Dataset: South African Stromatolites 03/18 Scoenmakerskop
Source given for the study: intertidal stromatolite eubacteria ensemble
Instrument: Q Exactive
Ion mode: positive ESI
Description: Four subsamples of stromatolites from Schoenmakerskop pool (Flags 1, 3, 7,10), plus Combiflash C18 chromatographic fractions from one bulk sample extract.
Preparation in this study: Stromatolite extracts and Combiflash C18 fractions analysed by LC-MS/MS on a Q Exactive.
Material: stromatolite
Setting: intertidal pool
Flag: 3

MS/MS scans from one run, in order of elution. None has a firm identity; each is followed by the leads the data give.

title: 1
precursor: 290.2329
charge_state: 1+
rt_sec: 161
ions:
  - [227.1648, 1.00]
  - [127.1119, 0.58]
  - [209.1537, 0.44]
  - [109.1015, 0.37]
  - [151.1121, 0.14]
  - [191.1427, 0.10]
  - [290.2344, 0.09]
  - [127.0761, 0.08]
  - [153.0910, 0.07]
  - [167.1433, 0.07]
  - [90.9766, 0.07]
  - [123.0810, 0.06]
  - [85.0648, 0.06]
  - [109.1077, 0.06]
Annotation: Tentative composition C15H32NO4+.
Assigned peaks: 85.0648 C5H9O+; 109.1015 C8H13+; 123.0810 C8H11O+; 127.0761 C7H11O2+; 127.1119 C8H15O+; 151.1121 C10H15O+; 153.0910 C9H13O2+; 191.1427 C13H19O+ loss of C2H13NO3; 209.1537 C13H21O2+ loss of C2H11NO2; 227.1648 C13H23O3+ loss of C2H9NO; 290.2344 C15H32NO4+ (precursor)

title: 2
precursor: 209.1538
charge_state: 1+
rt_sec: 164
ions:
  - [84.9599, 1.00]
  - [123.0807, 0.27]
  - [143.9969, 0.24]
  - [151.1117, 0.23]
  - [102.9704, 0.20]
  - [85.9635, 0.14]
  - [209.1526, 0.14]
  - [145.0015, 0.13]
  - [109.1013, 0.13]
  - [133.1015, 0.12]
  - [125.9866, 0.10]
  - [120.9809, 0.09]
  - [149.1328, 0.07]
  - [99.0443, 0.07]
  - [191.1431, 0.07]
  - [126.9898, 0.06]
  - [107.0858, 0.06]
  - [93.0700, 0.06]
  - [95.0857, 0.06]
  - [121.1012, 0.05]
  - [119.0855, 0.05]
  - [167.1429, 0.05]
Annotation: Composition C13H21O2+; not identified further. This ion alone may not settle the call. Some main peaks are unassigned, so the spectrum may be mixed.

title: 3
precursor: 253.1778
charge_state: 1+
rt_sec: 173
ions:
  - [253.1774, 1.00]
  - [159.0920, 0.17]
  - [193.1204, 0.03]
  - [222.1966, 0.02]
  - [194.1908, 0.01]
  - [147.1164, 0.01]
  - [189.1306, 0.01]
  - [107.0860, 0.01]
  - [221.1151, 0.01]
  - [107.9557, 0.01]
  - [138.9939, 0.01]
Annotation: By mass alone: 147.1164 C11H15+.

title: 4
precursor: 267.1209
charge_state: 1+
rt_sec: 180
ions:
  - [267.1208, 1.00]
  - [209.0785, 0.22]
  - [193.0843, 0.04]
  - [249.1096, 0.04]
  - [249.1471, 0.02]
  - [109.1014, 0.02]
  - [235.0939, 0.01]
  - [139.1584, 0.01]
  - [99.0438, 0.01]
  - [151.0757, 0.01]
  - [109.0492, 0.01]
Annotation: Ion C12H20NaO5+, likely [M+Na]+ of C12H20O5; structure open.
Assigned peaks: 99.0438 C5H7O2+; 109.0492 C3H9O4+; 109.1014 C8H13+; 151.0757 C9H11O2+; 193.0843 C9H14NaO3+ loss of C3H6O2; 209.0785 C9H14NaO4+ loss of C3H6O; 235.0939 C11H16NaO4+ loss of CH4O; 249.1096 C12H18NaO4+ loss of H2O; 267.1208 C12H20NaO5+ (precursor)

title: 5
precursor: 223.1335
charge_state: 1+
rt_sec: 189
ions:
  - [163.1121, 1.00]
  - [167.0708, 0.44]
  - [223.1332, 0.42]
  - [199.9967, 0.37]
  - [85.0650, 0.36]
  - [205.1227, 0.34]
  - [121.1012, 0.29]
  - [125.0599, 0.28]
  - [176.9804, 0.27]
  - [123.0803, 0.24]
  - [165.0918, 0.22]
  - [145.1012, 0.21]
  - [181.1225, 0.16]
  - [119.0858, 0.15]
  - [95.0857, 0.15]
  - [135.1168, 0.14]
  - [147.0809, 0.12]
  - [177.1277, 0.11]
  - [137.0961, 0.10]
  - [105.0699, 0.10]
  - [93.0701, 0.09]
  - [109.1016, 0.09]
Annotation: Ion C13H19O3+, likely [M+H]+ of C13H18O3; structure open.
Chance of each structure for C13H18O3 [M+H]+: CC(=O)C=CC12OC1(C)CC(=O)CC2(C)C (in silico): 0.13; CC(=O)C=CC1(C(C)=O)C(=O)CCC1(C)C: 0.04; none of these: 0.83
Assigned peaks: 85.0650 C5H9O+; 93.0701 C7H9+; 95.0857 C7H11+; 105.0699 C8H9+; 109.1016 C8H13+; 119.0858 C9H11+; 121.1012 C9H13+; 123.0803 C8H11O+; 125.0599 C7H9O2+ loss of C6H10O; 135.1168 C10H15+ loss of C3H4O3; 137.0961 C9H13O+ loss of C4H6O2; 145.1012 C11H13+ loss of C2H6O3; 147.0809 C10H11O+ loss of C3H8O2; 163.1121 C11H15O+ loss of C2H4O2; 165.0918 C10H13O2+ loss of C3H6O; 167.0708 C9H11O3+ loss of C4H8; 177.1277 C12H17O+ loss of CH2O2; 181.1225 C11H17O2+ loss of C2H2O; 205.1227 C13H17O2+ loss of H2O; 223.1332 C13H19O3+ (precursor)

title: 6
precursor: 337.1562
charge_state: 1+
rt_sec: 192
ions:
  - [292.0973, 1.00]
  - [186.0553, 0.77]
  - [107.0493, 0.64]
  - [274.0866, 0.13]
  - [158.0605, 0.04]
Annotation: Candidate ion formulas, none certain: C20H21N2O3+, score 0.43. Mass differences fit C2H7N to 292.0973.

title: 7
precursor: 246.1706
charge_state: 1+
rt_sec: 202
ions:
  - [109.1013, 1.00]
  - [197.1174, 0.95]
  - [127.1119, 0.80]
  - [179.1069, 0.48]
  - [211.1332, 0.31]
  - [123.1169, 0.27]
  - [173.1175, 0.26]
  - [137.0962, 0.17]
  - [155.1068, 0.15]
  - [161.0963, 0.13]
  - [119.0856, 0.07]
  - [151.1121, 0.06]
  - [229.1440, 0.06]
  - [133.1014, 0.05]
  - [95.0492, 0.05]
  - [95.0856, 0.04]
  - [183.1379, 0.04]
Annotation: A weak lead: FA 11:2;O2 methyl ester, C12H20O4, [M+NH4]+.
Assigned peaks: 95.0492 C6H7O+; 109.1013 C8H13+; 119.0856 C9H11+; 123.1169 C9H15+; 127.1119 C8H15O+; 133.1014 C10H13+; 137.0962 C9H13O+; 151.1121 C10H15O+ loss of C2H9NO3; 155.1068 C9H15O2+ loss of C3H9NO2; 161.0963 C11H13O+ loss of CH11NO3; 173.1175 C9H17O3+ loss of C3H7NO; 179.1069 C11H15O2+ loss of CH9NO2; 197.1174 C11H17O3+ loss of CH7NO; 211.1332 C12H19O3+ loss of H2O + NH3; 229.1440 C12H21O4+ loss of NH3

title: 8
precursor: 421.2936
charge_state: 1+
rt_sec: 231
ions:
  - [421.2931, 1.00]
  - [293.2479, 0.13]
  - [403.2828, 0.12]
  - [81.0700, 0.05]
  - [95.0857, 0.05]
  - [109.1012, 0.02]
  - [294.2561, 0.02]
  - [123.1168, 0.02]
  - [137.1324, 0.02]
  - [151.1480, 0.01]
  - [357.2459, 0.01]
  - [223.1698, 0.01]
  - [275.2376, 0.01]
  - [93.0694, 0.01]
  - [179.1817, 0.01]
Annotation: Candidate ion formulas, none certain: C25H41O5+, score 0.73; C23H42NaO5+, score 0.17. Assuming C25H41O5+: peaks explained: 403.2828 C25H39O4+, 293.2479 C19H33O2+, 275.2376 C19H31O+, 223.1698 C14H23O2+, 151.1480 C11H19+, 137.1324 C10H17+, 123.1168 C9H15+, 109.1012 C8H13+, 95.0857 C7H11+, 93.0694 C7H9+, 81.0700 C6H9+. Mass differences fit H2O to 403.2828.

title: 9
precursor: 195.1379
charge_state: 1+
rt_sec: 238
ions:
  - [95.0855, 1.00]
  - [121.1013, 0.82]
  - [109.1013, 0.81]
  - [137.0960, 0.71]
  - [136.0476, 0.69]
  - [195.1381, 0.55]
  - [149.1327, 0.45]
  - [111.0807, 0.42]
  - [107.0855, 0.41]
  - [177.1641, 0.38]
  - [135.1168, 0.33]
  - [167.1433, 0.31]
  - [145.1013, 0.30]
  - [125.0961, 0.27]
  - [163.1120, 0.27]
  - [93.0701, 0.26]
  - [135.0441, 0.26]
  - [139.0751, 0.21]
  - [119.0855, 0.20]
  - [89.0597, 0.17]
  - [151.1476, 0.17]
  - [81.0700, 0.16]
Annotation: Ion C12H19O2+, likely [M+H]+ of C12H18O2; structure open.
Assigned peaks: 81.0700 C6H9+; 93.0701 C7H9+; 95.0855 C7H11+; 107.0855 C8H11+ loss of C4H8O2; 109.1013 C8H13+ loss of C4H6O2; 111.0807 C7H11O+ loss of C5H8O; 119.0855 C9H11+ loss of C3H8O2; 121.1013 C9H13+ loss of C3H6O2; 125.0961 C8H13O+ loss of C4H6O; 135.1168 C10H15+ loss of C2H4O2; 137.0960 C9H13O+ loss of C3H6O; 139.0751 C8H11O2+ loss of C4H8; 145.1013 C11H13+ loss of CH6O2; 149.1327 C11H17+ loss of CH2O2; 151.1476 C11H19+ loss of CO2; 163.1120 C11H15O+ loss of CH4O; 167.1433 C11H19O+ loss of CO; 195.1381 C12H19O2+ (precursor)

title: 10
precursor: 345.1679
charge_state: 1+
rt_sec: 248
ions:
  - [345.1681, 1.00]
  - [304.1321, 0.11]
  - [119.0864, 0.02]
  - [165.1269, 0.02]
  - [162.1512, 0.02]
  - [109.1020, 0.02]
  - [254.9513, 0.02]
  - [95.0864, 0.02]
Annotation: Tentative composition C18H26NaO5+. This ion alone may not settle the call.

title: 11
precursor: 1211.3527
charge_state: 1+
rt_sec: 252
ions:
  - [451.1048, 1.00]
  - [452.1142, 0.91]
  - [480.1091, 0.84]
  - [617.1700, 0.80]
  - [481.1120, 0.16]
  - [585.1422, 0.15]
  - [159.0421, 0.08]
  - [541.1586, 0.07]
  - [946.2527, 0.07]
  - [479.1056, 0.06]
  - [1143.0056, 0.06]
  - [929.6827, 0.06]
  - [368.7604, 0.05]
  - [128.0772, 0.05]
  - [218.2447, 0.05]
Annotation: Ion C74H52N4NaO12+, likely [2M+Na]+ of C37H26N2O6; structure open. This ion alone may not settle the call.
Assigned peaks: 159.0421 C8H8NaO2+

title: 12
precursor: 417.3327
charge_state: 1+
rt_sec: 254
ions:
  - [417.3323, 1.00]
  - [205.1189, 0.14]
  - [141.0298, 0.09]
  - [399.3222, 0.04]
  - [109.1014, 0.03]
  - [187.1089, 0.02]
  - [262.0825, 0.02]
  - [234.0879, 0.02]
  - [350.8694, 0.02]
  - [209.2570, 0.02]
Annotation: Mass differences fit H2O to 399.3222. By mass alone: 109.1014 C8H13+.

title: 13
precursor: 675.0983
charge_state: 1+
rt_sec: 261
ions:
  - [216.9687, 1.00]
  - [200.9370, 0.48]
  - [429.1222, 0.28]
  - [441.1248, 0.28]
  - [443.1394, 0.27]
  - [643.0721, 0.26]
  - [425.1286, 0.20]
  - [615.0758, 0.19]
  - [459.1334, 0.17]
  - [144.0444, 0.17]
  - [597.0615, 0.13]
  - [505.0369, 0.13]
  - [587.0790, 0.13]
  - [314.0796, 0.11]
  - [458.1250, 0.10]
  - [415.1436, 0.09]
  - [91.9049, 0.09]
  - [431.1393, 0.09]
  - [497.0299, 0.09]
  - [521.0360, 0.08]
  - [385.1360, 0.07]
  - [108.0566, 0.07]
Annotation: Mass differences fit CH4O to 643.0721, C2H4O2 to 615.0758.

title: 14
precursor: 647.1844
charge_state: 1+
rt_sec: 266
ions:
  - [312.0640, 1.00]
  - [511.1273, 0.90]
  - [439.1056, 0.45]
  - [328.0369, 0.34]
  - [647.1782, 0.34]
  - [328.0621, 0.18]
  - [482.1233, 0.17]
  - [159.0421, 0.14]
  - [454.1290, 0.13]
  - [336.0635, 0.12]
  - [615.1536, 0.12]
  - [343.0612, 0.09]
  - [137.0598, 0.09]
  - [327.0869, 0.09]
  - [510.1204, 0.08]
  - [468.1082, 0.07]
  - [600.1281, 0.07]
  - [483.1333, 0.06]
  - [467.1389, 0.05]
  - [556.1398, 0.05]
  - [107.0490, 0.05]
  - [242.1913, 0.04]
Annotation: Ion C38H28N2NaO7+, likely [M+Na]+ of C38H28N2O7; structure open. This ion alone may not settle the call.
Assigned peaks: 107.0490 C7H7O+; 137.0598 C8H9O2+; 159.0421 C8H8NaO2+; 327.0869 C18H15O6+; 336.0635 C20H11NNaO3+; 343.0612 C21H11O5+; 615.1536 C37H24N2NaO6+ loss of CH4O; 647.1782 C38H28N2NaO7+ (precursor)

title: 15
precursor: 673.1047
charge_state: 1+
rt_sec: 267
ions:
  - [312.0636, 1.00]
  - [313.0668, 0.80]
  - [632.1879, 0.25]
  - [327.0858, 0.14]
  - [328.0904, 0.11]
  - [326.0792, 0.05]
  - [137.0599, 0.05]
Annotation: Candidate ion formulas, none certain: C30H25O18+, score 0.59. Top candidate: [M+H]+ of C30H24O18. Assuming C30H25O18+: peaks explained: 327.0858 C18H15O6+, 137.0599 C8H9O2+.

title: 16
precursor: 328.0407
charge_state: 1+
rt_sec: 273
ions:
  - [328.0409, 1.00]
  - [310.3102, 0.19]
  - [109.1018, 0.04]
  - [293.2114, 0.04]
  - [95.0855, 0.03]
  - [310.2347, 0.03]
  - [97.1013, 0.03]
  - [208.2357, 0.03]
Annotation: By mass alone: 109.1018 C8H13+, 97.1013 C7H13+, 95.0855 C7H11+.

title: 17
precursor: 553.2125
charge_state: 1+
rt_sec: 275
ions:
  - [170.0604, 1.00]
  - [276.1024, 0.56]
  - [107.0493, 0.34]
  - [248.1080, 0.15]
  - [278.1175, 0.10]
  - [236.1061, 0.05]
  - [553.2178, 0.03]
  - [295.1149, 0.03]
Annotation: Candidate ion formulas, none certain: C36H29N2O4+, score 0.08.

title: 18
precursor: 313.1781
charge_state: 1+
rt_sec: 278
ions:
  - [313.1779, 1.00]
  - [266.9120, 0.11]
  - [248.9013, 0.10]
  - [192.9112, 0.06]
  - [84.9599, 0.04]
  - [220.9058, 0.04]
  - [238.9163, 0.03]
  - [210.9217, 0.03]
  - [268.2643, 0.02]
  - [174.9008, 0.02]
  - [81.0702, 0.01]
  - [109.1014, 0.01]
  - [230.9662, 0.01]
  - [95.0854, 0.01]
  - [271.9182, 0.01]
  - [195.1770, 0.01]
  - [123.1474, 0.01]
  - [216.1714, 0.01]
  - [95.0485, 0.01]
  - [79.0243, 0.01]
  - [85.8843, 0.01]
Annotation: Composition C18H26NaO3+; not identified further. This ion alone may not settle the call.

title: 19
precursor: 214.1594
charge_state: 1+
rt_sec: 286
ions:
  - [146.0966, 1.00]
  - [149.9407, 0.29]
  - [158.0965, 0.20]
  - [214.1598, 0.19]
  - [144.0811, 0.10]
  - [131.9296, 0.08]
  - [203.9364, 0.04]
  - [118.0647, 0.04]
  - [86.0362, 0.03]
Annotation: Ion C15H20N+, likely [M+H]+ of C15H19N; structure open.
Chance of each structure for C15H19N [M+H]+: CC1C2CN(c3ccc4c(c3)CCC4)CC12: 0.06; 2-(1,7,7-trimethyl-2-bicyclo[2.2.1]hept-2-enyl)pyridine, CC12CCC(C=C1c1ccccn1)C2(C)C: 0.05; 3,3,6-trimethyl-1,2,4,9-tetrahydrocarbazole, Cc1ccc2[nH]c3c(c2c1)CC(C)(C)CC3: 0.04; none of these: 0.85
Assigned peaks: 144.0811 C10H10N+ loss of C5H10; 146.0966 C10H12N+ loss of C5H8; 158.0965 C11H12N+ loss of C4H8; 214.1598 C15H20N+ (precursor)

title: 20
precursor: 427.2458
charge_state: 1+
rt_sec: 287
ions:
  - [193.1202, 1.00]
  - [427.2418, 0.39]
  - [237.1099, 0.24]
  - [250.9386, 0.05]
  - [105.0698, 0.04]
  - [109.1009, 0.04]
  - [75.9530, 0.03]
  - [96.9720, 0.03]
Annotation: Candidate ion formulas, none certain: C24H36NaO5+, score 0.33.

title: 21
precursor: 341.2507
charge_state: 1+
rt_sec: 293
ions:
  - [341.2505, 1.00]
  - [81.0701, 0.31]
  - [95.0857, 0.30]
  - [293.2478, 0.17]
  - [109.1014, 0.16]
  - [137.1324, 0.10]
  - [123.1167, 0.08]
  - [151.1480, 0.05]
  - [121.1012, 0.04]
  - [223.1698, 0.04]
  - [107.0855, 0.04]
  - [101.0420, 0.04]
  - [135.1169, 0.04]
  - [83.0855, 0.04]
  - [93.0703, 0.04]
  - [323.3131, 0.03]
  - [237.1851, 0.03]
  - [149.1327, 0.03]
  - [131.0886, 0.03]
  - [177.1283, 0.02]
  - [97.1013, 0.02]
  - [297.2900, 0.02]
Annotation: Tentative composition C20H37O2S+.
Assigned peaks: 81.0701 C6H9+; 83.0855 C6H11+; 93.0703 C7H9+; 95.0857 C7H11+; 97.1013 C7H13+; 101.0420 C5H9S+; 107.0855 C8H11+; 109.1014 C8H13+; 121.1012 C9H13+; 123.1167 C9H15+; 131.0886 C7H15S+; 135.1169 C10H15+; 137.1324 C10H17+; 149.1327 C11H17+; 151.1480 C11H19+; 177.1283 C12H17O+; 223.1698 C14H23O2+; 237.1851 C15H25O2+; 293.2478 C19H33O2+ loss of CH4S; 341.2505 C20H37O2S+ (precursor)

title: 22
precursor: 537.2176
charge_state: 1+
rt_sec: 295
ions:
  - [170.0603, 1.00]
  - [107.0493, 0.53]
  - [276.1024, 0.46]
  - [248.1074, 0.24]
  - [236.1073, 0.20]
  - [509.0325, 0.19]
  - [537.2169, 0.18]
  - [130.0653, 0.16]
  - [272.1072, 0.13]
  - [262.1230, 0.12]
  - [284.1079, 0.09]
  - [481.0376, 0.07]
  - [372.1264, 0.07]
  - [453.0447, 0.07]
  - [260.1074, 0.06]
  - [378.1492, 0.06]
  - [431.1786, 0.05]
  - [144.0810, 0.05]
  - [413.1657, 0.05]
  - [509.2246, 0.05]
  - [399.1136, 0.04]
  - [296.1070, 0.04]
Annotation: Ion C36H29N2O3+, likely [M+H]+ of C36H28N2O3; structure open.
Assigned peaks: 107.0493 C7H7O+; 130.0653 C9H8N+; 144.0810 C10H10N+; 170.0603 C11H8NO+; 236.1073 C16H14NO+; 248.1074 C17H14NO+; 260.1074 C18H14NO+; 262.1230 C18H16NO+; 272.1072 C19H14NO+; 276.1024 C18H14NO2+; 284.1079 C20H14NO+; 296.1070 C21H14NO+; 378.1492 C26H20NO2+; 399.1136 C27H15N2O2+; 413.1657 C29H21N2O+; 509.2246 C35H29N2O2+ loss of CO; 537.2169 C36H29N2O3+ (precursor)
